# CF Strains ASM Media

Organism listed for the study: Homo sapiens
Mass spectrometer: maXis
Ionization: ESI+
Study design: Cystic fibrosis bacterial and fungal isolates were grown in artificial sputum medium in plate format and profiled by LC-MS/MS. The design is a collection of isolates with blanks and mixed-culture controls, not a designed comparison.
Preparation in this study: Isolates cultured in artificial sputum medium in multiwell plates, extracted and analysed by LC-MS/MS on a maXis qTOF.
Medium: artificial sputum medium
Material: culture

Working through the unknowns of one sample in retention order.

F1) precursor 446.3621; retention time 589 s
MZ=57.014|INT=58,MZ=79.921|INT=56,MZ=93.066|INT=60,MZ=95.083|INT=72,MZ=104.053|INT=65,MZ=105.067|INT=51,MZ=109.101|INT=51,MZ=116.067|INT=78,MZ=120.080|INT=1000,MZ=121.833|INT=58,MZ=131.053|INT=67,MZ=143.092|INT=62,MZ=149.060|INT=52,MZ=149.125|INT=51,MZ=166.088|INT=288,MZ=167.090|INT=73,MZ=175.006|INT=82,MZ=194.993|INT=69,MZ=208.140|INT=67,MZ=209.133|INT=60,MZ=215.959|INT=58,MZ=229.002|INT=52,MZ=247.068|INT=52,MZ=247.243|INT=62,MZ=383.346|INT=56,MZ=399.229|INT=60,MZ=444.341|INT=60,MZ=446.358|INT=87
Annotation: C28H48NO3+; most likely C28H47NO3 as [M+H]+. No structure assigned. Class: Carboxylic acids and derivatives. (p = 0.87).
Annotated peaks: m/z 247.243 C18H31+ (loss of C10H17NO3) | m/z 209.133 C16H17+ | m/z 149.060 C9H9O2+ | m/z 120.080 C8H10N+ | m/z 109.101 C8H13+
Possible structures for C28H47NO3 [M+H]+ (probability): 0.08 2-(nonadecanoylamino)-3-phenylpropanoic acid, CCCCCCCCCCCCCCCCCCC(=O)NC(Cc1ccccc1)C(=O)O (in silico) | 0.05 methyl (2S)-2-(octadecanoylamino)-3-phenylpropanoate, CCCCCCCCCCCCCCCCCC(=O)NC(Cc1ccccc1)C(=O)OC (in silico) | 0.87 not listed

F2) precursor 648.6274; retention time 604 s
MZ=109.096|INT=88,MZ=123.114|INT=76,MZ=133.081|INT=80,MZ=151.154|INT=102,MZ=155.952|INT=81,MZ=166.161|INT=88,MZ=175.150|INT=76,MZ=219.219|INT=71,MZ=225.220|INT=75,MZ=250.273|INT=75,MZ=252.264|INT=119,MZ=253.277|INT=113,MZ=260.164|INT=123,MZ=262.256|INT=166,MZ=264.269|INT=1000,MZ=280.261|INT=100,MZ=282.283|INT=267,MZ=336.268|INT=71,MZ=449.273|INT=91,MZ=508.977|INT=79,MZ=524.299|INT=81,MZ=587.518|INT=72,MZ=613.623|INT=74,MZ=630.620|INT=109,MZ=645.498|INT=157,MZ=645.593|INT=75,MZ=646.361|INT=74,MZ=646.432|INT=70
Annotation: Likely the lipid Cer 42:2;O2 (C42H81NO3, [M+H]+). (p = 0.75).
Annotated peaks: m/z 630.620 C42H80NO2+ (loss of H2O) | m/z 264.269 C18H34N+ | m/z 225.220 C15H29O+

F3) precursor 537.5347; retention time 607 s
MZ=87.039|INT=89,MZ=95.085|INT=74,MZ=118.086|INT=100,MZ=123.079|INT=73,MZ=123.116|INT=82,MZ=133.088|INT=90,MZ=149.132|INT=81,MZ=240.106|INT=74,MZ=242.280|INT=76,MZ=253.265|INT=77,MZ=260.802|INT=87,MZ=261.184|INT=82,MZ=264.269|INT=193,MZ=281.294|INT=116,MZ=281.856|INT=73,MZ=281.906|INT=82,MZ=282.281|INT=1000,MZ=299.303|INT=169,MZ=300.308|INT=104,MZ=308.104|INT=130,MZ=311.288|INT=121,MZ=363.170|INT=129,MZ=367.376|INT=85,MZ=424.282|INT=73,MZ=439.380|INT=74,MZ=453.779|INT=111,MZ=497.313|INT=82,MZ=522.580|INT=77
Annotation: Tentative composition C34H69N2O2+. A better scan would help confirm this. (p = 0.72).
Annotated peaks: m/z 299.303 C18H39N2O+ | m/z 282.281 C18H36NO+ | m/z 281.294 C18H37N2+ | m/z 264.269 C18H34N+ | m/z 253.265 C16H33N2+ | m/z 149.132 C11H17+ | m/z 123.116 C9H15+ | m/z 118.086 C5H12NO2+ | m/z 95.085 C7H11+
Possible structures for C34H68N2O2 [M+H]+ (probability): 0.24 N-[2-(hexadecanoylamino)ethyl]hexadecanamide, CCCCCCCCCCCCCCCC(=O)NCCNC(=O)CCCCCCCCCCCCCCC | 0.76 not listed

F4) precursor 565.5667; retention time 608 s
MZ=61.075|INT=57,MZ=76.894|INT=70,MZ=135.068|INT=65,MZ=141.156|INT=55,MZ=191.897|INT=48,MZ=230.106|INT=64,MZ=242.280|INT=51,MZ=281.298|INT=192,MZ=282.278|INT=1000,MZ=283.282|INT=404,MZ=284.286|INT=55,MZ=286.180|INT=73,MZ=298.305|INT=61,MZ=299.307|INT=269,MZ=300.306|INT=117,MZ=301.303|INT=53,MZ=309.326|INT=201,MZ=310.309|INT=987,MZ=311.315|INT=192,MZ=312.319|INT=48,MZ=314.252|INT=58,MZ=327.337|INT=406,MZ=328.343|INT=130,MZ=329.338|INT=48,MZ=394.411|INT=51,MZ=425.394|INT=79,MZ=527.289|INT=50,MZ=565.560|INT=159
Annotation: Tentative composition C36H73N2O2+. (p = 0.67).
Annotated peaks: m/z 565.560 C36H73N2O2+ (precursor) | m/z 327.337 C20H43N2O+ | m/z 310.309 C20H40NO+ | m/z 309.326 C20H41N2+ | m/z 299.307 C18H39N2O+ | m/z 282.278 C18H36NO+ | m/z 61.075 C2H9N2+
Possible structures for C36H72N2O2 [M+H]+ (probability): 0.25 N-[2-(hexadecanoylamino)ethyl]octadecanamide, CCCCCCCCCCCCCCCCCC(=O)NCCNC(=O)CCCCCCCCCCCCCCC | 0.23 N-[4-(hexadecanoylamino)butyl]hexadecanamide, CCCCCCCCCCCCCCCC(=O)NCCCCNC(=O)CCCCCCCCCCCCCCC | 0.52 not listed

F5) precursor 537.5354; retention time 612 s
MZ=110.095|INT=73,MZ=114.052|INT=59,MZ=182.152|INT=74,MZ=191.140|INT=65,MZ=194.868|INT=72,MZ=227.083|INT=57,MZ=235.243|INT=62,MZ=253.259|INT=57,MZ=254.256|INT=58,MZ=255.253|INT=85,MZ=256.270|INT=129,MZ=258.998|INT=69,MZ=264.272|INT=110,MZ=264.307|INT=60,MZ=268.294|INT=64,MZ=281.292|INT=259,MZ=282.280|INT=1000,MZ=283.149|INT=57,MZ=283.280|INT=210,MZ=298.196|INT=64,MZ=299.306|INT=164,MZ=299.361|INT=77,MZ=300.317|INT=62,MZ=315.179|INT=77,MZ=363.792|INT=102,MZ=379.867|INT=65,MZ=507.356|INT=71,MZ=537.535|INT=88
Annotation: Tentative composition C34H69N2O2+. (p = 0.83).
Annotated peaks: m/z 537.535 C34H69N2O2+ (precursor) | m/z 299.306 C18H39N2O+ | m/z 282.280 C18H36NO+ | m/z 235.243 C17H31+ | m/z 110.095 C7H12N+
Possible structures for C34H68N2O2 [M+H]+ (probability): 0.38 N-[2-(hexadecanoylamino)ethyl]hexadecanamide, CCCCCCCCCCCCCCCC(=O)NCCNC(=O)CCCCCCCCCCCCCCC | 0.04 2-hexyl-N-[2-(2-hexyldecanoylamino)ethyl]decanamide, CCCCCCCCC(CCCCCC)C(=O)NCCNC(=O)C(CCCCCC)CCCCCCCC | 0.58 not listed

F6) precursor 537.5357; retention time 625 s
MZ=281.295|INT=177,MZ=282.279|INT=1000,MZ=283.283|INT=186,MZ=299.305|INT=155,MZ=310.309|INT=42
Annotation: Tentatively N-[2-(hexadecanoylamino)ethyl]hexadecanamide, CCCCCCCCCCCCCCCC(=O)NCCNC(=O)CCCCCCCCCCCCCCC or a related isomer (C34H68N2O2, [M+H]+). Class: Fatty Acyls. (p = 0.67).
Annotated peaks: m/z 310.309 C20H40NO+ | m/z 299.305 C18H39N2O+ | m/z 282.279 C18H36NO+ | m/z 281.295 C18H37N2+
Possible structures for C34H68N2O2 [M+H]+ (probability): 0.67 N-[2-(hexadecanoylamino)ethyl]hexadecanamide, CCCCCCCCCCCCCCCC(=O)NCCNC(=O)CCCCCCCCCCCCCCC | 0.33 not listed

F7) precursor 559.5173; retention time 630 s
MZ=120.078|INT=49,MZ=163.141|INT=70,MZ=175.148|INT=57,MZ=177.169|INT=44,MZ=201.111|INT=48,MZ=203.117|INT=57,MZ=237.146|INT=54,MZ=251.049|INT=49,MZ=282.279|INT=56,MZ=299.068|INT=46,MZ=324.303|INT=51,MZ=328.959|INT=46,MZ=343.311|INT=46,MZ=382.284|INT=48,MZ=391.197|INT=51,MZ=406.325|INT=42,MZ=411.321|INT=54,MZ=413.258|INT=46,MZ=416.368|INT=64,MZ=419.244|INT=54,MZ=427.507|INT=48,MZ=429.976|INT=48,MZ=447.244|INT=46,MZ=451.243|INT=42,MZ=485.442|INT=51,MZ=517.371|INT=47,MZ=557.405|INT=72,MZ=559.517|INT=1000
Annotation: Tentative composition C34H68N2NaO2+. Another ion of the same compound would help confirm this.

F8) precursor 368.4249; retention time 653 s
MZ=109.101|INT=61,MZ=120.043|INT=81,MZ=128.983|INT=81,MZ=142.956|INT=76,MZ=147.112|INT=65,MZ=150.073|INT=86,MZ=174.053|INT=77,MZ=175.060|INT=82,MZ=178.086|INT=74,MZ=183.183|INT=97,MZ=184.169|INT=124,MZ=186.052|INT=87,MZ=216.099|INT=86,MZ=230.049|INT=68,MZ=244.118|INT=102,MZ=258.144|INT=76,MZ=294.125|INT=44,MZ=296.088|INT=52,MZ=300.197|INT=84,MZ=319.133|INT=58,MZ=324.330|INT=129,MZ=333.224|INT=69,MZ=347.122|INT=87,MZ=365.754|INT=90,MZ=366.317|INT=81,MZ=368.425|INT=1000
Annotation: Tentative composition C25H54N+.

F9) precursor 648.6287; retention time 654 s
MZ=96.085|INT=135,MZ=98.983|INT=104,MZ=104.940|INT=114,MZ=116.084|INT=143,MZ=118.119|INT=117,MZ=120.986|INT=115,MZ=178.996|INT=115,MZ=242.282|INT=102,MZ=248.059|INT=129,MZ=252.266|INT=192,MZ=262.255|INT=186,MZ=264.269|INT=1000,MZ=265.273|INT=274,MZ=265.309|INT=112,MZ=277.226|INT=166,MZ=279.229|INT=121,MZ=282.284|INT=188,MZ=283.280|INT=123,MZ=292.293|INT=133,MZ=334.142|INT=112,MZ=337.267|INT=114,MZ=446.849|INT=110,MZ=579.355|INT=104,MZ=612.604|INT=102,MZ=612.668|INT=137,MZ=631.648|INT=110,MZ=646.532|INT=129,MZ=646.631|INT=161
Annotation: Likely the lipid Cer 42:2;O2 (C42H81NO3, [M+H]+). Much of the strong signal is not assigned to this ion.

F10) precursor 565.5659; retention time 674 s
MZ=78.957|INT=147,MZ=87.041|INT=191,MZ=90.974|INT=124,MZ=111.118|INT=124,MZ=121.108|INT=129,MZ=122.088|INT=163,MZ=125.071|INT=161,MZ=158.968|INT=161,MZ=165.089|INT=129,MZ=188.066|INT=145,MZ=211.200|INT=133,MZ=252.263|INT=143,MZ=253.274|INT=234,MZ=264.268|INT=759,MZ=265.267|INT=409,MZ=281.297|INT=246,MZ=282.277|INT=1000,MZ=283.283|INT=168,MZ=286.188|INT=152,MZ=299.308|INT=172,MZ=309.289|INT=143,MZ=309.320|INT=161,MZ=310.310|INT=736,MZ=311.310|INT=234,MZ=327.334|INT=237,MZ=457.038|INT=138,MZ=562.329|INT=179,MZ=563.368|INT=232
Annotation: Tentative composition C36H73N2O2+. A better scan would help confirm this. Much of the strong signal is not assigned to this ion.

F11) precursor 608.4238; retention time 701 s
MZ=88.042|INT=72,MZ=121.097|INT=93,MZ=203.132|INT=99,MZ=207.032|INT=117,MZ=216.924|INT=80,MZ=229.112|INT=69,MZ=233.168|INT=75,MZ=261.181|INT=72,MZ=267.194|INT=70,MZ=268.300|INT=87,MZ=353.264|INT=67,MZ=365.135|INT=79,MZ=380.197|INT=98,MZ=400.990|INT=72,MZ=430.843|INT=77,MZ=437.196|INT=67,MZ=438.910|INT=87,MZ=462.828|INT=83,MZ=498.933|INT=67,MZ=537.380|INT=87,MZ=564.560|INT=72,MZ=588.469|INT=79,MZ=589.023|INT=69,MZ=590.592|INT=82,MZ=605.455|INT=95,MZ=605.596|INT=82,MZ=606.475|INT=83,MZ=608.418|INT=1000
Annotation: Tentative composition C38H55N3NaO2+. Another ion of the same compound would help confirm this.

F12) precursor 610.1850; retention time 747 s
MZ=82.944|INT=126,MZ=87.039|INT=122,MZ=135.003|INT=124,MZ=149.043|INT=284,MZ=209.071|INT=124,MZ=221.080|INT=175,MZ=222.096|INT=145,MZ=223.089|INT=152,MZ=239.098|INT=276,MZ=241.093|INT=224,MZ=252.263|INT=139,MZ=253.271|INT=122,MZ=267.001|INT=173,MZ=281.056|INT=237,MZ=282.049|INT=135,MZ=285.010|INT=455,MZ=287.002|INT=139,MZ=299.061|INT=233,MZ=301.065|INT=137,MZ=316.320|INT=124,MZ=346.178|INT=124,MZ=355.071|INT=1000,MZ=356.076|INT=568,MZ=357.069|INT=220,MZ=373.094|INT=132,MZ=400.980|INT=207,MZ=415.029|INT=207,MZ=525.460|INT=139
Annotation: Likely siloxane background ion. A better scan would help confirm this. (p = 0.93)

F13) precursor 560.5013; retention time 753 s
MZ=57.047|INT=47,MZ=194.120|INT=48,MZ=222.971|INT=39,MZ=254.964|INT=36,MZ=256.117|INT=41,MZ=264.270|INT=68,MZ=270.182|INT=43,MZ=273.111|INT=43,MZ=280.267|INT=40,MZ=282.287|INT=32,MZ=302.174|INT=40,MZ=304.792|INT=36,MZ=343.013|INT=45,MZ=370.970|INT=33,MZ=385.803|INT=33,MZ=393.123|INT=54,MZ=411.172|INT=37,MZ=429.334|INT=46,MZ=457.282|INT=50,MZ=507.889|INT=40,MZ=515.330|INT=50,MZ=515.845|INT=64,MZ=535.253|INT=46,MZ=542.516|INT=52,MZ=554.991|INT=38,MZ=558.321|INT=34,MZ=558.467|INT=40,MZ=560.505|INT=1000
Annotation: The ion is C34H67NNaO3+. Another ion of the same compound would help confirm this.

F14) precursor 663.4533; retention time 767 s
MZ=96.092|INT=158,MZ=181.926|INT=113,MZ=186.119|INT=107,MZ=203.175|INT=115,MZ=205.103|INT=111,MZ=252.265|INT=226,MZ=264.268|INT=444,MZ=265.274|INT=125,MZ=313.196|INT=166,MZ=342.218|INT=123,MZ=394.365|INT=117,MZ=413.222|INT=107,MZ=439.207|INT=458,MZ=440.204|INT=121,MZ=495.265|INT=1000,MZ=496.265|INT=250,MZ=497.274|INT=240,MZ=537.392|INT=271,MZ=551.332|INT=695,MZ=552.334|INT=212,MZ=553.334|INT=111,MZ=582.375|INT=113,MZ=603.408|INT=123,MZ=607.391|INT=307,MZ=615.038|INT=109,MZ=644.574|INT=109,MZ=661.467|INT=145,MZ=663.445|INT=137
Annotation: Tentatively Tris(2,4-di-tert-butylphenyl)phosphate, CC(C)(C)c1ccc(OP(=O)(Oc2ccc(C(C)(C)C)cc2C(C)(C)C)Oc2ccc(C(C)(C)C)cc2C(C)(C)C)c(C(C)(C)C)c1 or a related isomer (C42H63O4P, [M+H]+).

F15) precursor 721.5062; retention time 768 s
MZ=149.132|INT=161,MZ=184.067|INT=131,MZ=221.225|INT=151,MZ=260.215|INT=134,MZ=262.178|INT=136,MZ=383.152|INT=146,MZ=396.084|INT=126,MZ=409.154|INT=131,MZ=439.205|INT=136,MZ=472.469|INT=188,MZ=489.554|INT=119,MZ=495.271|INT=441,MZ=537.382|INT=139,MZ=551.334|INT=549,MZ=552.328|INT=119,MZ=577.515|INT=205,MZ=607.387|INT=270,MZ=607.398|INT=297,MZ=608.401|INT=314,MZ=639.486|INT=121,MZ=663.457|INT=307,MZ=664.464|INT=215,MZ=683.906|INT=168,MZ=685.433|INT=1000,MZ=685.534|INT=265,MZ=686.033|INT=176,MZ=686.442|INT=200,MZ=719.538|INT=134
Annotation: Tentative composition C44H70N2O4P+. Another ion of the same compound would help confirm this.

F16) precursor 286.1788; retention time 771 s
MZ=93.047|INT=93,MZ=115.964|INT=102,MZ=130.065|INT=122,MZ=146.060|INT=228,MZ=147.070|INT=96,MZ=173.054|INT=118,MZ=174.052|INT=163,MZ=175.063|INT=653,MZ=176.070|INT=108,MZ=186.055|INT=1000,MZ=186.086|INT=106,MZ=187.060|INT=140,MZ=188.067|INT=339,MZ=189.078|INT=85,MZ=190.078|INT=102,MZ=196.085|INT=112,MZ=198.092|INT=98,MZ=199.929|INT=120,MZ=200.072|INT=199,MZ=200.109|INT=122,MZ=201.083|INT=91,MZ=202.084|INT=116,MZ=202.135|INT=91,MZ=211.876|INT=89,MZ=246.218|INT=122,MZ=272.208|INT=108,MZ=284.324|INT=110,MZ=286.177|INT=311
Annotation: C18H24NO2+; most likely C18H23NO2 as [M+H]+. No structure assigned. A better scan would help confirm this. (p = 0.71).
Annotated peaks: m/z 286.177 C18H24NO2+ (precursor) | m/z 200.109 C13H14NO+ (loss of C5H10O) | m/z 200.072 C12H10NO2+ (loss of C6H14) | m/z 198.092 C13H12NO+ (loss of C5H12O) | m/z 186.055 C11H8NO2+ (loss of C7H16) | m/z 176.070 C10H10NO2+ (loss of C8H14) | m/z 146.060 C9H8NO+ (loss of C9H16O) | m/z 130.065 C9H8N+ (loss of C9H16O2)
